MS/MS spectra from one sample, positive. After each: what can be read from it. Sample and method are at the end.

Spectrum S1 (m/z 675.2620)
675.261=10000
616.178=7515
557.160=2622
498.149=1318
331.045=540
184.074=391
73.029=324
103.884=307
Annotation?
Ion formula probably C33H50KO8P2+. Another ion of the same compound would help confirm this. Retention 101 s.

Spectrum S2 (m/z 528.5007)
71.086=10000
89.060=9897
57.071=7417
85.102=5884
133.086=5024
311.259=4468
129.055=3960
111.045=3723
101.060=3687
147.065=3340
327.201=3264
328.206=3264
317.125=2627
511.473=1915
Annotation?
C32H66NO4+; most likely C32H62O4 as [M+NH4]+. No structure assigned. Likely class: Fatty Acyls. Estimated probability 0.76. Retention 101 s.
Ranked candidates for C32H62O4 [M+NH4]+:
- bis(11-methyldodecyl) hexanedioate, CC(C)CCCCCCCCCCOC(=O)CCCCC(=O)OCCCCCCCCCCC(C)C 0.09
- ditridecyl hexanedioate, CCCCCCCCCCCCCOC(=O)CCCCC(=O)OCCCCCCCCCCCCC 0.08
- not listed 0.83

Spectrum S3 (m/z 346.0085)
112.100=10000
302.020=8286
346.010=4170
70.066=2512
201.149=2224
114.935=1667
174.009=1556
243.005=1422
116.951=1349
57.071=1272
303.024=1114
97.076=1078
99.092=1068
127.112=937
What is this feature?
Reads as iron adduct ion (FeC10H14N2O8+). Estimated probability 0.56. Retention 103 s.

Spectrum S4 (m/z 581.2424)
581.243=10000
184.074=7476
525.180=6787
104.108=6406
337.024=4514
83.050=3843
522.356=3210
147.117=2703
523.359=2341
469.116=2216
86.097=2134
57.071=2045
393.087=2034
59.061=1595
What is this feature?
Precursor loses C4H8 to 525.180. Fragments with one fitting formula: 147.117 C11H15+, 104.108 C5H14NO+, 86.097 C5H12N+, 83.050 C5H7O+, 59.061 C2H7N2+, 57.071 C4H9+. Retention 103 s.

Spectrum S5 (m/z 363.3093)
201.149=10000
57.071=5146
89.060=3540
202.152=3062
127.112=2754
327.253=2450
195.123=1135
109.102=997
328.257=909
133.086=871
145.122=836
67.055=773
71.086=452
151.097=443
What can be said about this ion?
Ion formula C20H43O5+; adduct and structure open. Some main peaks are unassigned, so the spectrum may be mixed. Retention 103 s.

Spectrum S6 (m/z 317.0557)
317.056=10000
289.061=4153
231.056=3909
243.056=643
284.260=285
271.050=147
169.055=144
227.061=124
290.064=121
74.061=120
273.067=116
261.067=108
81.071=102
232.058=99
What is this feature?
Precursor loses CO to 289.061, C2H2O3 to 243.056, C3H2O3 to 231.056. Candidate ion formulas, none certain: C10H13N4O6S+, score 0.63. The first would be C10H12N4O6S as [M+H]+. Retention 105 s.

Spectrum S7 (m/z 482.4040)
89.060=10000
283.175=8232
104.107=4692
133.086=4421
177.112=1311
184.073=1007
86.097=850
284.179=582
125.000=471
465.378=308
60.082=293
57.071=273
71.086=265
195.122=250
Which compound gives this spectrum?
Ion formula probably C25H56NO7+. Estimated probability 0.76. Retention 106 s.

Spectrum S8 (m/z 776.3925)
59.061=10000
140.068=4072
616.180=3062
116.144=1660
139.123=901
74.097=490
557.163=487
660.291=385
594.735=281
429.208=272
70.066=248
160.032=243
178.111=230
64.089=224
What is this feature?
Fragments with one fitting formula: 139.123 C8H15N2+, 116.144 C7H18N+, 59.061 C2H7N2+. Retention 107 s.

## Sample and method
Source: Homo sapiens
Material: plasma
Extract: chloroform/methanol (2:1)
Title: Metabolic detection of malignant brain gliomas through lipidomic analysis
